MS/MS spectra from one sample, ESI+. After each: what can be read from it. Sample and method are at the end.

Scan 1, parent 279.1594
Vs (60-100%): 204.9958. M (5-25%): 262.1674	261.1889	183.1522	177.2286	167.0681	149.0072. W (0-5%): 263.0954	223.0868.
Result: Best ion formula, uncertain: C16H23O4+. A better scan would help confirm this. Some main peaks are unassigned, so the spectrum may be mixed. tR 3.6 min.

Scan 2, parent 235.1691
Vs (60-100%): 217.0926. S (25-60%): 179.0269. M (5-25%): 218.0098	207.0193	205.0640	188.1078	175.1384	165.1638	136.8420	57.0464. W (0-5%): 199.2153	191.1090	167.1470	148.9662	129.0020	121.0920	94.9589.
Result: Best ion formula, uncertain: C15H23O2+. A better scan would help confirm this. Some main peaks are unassigned, so the spectrum may be mixed. tR 3.6 min.

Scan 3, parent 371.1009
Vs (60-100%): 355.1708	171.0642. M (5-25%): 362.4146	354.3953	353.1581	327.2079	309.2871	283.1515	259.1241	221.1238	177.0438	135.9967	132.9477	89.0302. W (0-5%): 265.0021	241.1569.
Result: Reads as siloxane background ion. A better scan would help confirm this. tR 3.7 min.

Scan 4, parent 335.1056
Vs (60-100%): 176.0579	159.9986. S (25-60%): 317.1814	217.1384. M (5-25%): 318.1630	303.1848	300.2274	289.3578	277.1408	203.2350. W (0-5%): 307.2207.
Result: Ion formula C16H19N2O4S+; adduct and structure open. A better scan would help confirm this. tR 3.8 min.

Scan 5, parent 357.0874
Vs (60-100%): 198.0435. M (5-25%): 313.2071	253.1619	239.0976	181.9996	181.0597 [C8H9N2O3+]. W (0-5%): 339.3199.
Result: Likely Penicillin G, CC1(C)SC2C(NC(=O)Cc3ccccc3)C(=O)N2C1C(=O)O or a close isomer (C16H18N2O4S, [M+Na]+). A better scan would help confirm this. tR 3.8 min.
Possible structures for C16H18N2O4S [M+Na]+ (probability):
0.83 Penicillin G, CC1(C)SC2C(NC(=O)Cc3ccccc3)C(=O)N2C1C(=O)O
0.17 something else

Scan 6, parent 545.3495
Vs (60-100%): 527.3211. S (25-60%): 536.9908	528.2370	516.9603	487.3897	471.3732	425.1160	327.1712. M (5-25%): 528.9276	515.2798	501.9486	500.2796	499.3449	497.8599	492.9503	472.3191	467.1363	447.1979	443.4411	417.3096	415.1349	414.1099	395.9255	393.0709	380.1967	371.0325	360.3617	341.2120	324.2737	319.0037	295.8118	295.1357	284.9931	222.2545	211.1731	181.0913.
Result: Best ion formula, uncertain: C31H50N2O4P+. This ion alone may not settle the call. tR 3.9 min.

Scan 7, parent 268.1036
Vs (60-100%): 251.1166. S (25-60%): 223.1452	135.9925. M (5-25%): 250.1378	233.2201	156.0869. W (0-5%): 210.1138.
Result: Ion formula C10H14N5O4+; adduct and structure open. A better scan would help confirm this. Some main peaks are unassigned, so the spectrum may be mixed. tR 3.9 min.

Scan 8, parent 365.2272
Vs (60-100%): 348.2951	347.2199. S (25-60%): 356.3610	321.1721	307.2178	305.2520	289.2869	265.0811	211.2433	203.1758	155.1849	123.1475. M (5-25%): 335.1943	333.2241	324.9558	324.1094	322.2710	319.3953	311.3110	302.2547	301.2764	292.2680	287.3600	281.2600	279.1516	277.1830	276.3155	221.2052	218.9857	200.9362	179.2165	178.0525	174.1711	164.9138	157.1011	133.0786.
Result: Mass differences fit C6H10O5 to 203.1758. Low-mass fragments fit 174.1711 C7H20N5+, 157.1011 C12H13+. tR 4.0 min.

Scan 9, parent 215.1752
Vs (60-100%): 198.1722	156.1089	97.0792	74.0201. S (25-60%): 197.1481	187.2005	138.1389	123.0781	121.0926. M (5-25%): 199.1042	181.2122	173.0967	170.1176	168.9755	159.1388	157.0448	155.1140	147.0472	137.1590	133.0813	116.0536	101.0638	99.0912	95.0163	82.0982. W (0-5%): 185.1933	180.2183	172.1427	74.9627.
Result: Ion formula C11H23N2O2+; adduct and structure open. A better scan would help confirm this. Some main peaks are unassigned, so the spectrum may be mixed. tR 4.0 min.

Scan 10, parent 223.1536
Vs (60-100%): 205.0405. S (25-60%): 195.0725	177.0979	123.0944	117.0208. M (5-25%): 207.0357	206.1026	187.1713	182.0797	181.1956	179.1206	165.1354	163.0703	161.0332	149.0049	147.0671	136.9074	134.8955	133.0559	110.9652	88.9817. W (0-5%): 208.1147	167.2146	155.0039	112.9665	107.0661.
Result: Ion formula C10H23O5+; adduct and structure open. A better scan would help confirm this. Some main peaks are unassigned, so the spectrum may be mixed. tR 4.0 min.

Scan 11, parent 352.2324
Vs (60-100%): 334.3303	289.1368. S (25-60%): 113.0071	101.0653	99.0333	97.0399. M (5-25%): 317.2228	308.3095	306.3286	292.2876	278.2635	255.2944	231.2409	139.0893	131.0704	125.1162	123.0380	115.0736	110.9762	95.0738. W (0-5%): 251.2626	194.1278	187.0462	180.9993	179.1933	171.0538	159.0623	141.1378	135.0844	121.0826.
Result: Low-mass fragments fit 131.0704 C6H11O3+, 97.0399 C4H5N2O+. tR 4.1 min.

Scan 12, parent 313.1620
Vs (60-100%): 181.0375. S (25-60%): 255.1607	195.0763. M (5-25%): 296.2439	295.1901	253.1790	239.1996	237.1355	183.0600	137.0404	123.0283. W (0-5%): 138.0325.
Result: Best ion formula, uncertain: C14H26NaO6+. A better scan would help confirm this. Some main peaks are unassigned, so the spectrum may be mixed. tR 4.1 min.

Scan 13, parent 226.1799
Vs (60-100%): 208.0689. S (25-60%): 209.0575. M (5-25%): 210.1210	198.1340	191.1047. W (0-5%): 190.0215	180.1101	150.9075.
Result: Ion formula C13H24NO2+; adduct and structure open. A better scan would help confirm this. Some main peaks are unassigned, so the spectrum may be mixed. tR 4.3 min.

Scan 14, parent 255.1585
Vs (60-100%): 195.1377 [C12H19O2+ (C2H4O2 lost)]. M (5-25%): 193.1589 [C13H21O+ (CH2O3 lost)]	181.0832	140.1432	139.0754 [C8H11O2+]	123.1165 [C9H15+]. W (0-5%): 197.1143	151.1477 [C11H19+]	123.0411.
Result: Ion C14H23O4+, likely [M+H]+ of C14H22O4; structure open. tR 4.3 min.

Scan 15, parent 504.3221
Vs (60-100%): 431.2339 [C25H36O4P+ (C4H11N lost)]	375.1714 [C21H28O4P+]. M (5-25%): 487.2964 [C29H44O4P+ (NH3 lost)]. W (0-5%): 435.2122	139.8705.
Result: Best ion formula, uncertain: C29H47NO4P+. tR 4.3 min.
Possible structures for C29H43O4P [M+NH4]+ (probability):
0.47 CC(C)(C)c1cc2c(c(C(C)(C)C)c1)OP(=O)(O)Oc1c(cc(C(C)(C)C)cc1C(C)(C)C)C2
0.53 something else

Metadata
Organism: Homo sapiens
MS platform: LTQ Orbitrap Velos
Method: lipidomics, positive mode
Time: 7 hours
Material: Calu-3 2B4 cells
Treatment: MERS-CoV expressing RFP infection
Project: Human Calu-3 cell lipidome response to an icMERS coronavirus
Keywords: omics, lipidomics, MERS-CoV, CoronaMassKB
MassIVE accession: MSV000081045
